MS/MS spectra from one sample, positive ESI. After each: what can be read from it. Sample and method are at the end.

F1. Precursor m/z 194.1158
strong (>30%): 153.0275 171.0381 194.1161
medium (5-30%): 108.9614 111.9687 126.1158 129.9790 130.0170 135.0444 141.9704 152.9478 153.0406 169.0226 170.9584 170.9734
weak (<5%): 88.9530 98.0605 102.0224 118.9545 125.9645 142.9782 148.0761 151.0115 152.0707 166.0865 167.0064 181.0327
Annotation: Ion formula probably C9H17NNaO2+. This ion alone may not settle the call. Much of the strong signal is not assigned to this ion. RT 3.7 min.

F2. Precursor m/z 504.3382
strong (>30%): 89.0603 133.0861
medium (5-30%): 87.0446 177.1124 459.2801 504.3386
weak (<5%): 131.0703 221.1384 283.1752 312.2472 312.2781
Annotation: [M+NH4]+ of C22H46O11; best candidate, uncertain: CCOCCOCCOCCOCCOCCOCCOCCOCCOCCOCCO. Confidence 0.64. RT 3.7 min.
Assigned peaks: 87.0446 C4H7O2+; 89.0603 C4H9O2+; 133.0861 C6H13O3+; 177.1124 C8H17O4+; 221.1384 C10H21O5+; 459.2801 C20H43O11+ (loss of C2H7N); 504.3386 C22H50NO11+ (precursor)
Possible structures for C22H46O11 [M+NH4]+ (probability): CCOCCOCCOCCOCCOCCOCCOCCOCCOCCOCCO (0.64); OCCOCCOCCOCCOCCCCOCCOCCOCCOCCOCCO (0.03); something else (0.33)

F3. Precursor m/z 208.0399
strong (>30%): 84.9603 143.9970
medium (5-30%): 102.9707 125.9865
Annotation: Likely calcium adduct ion: CaC7H10N3O2+. Confidence 0.80. RT 3.8 min.

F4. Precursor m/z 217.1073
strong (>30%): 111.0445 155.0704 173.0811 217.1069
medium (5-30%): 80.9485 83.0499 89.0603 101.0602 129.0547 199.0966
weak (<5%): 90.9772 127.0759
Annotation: [M+H]+ of C10H16O5; best candidate, uncertain: Lactone G (AA-DEG), O=C1CCCCC(=O)OCCOCCO1. Confidence 0.62. RT 3.8 min.
Assigned peaks: 83.0499 C5H7O+; 89.0603 C4H9O2+; 101.0602 C5H9O2+; 111.0445 C6H7O2+; 127.0759 C7H11O2+ (loss of C3H6O3); 129.0547 C6H9O3+ (loss of C4H8O2); 155.0704 C8H11O3+ (loss of C2H6O2); 173.0811 C8H13O4+ (loss of C2H4O); 199.0966 C10H15O4+ (loss of H2O); 217.1069 C10H17O5+ (precursor)
Possible structures for C10H16O5 [M+H]+ (probability): Lactone G (AA-DEG), O=C1CCCCC(=O)OCCOCCO1 (0.62); something else (0.38)

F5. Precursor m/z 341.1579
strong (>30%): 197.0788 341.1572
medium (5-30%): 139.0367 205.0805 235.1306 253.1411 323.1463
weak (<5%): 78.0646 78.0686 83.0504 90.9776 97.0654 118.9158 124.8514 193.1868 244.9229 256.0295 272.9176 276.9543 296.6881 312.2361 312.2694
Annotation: Ion formula probably C15H26NaO7+. This ion alone may not settle the call. Confidence 0.60. RT 3.8 min.
Assigned peaks: 97.0654 C6H9O+; 139.0367 C5H8NaO3+; 197.0788 C8H14NaO4+; 235.1306 C12H20NaO3+; 253.1411 C12H22NaO4+ (loss of C3H4O3); 323.1463 C15H24NaO6+ (loss of H2O); 341.1572 C15H26NaO7+ (precursor)

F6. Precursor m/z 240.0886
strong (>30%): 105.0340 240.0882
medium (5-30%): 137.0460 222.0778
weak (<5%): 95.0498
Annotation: [M+H]+ of C12H9N5O, probably N-(7H-purin-6-yl)benzamide, O=C(Nc1ncnc2nc[nH]c12)c1ccccc1. Confidence 0.71. RT 3.8 min.
Assigned peaks: 105.0340 C7H5O+ benzoyl; 137.0460 C5H5N4O+; 222.0778 C12H8N5+ (loss of H2O); 240.0882 C12H10N5O+ (precursor)
Possible structures for C12H9N5O [M+H]+ (probability): N-(7H-purin-6-yl)benzamide, O=C(Nc1ncnc2nc[nH]c12)c1ccccc1 (0.71); something else (0.29)

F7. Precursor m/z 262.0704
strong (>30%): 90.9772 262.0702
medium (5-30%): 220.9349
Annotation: Ion formula C12H9N5NaO+; adduct and structure open. This ion alone may not settle the call. Much of the strong signal is not assigned to this ion. RT 3.8 min.

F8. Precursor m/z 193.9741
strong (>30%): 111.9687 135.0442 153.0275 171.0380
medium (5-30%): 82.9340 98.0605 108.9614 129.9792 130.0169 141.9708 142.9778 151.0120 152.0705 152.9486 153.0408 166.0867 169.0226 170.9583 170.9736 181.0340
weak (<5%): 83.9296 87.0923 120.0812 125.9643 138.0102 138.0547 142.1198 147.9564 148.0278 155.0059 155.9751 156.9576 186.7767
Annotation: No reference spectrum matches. No formula scored well. RT 3.9 min.

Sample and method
Sample origin: Mus musculus
MS platform: Q Exactive
Study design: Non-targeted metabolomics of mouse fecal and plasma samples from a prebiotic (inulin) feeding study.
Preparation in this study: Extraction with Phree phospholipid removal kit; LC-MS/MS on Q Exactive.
This injection: treatment: inulin prebiotic; extract: Phree phospholipid removal kit; material: plasma
Title: Plasma and Fecal Samples
Tags: metabolomics, plasma
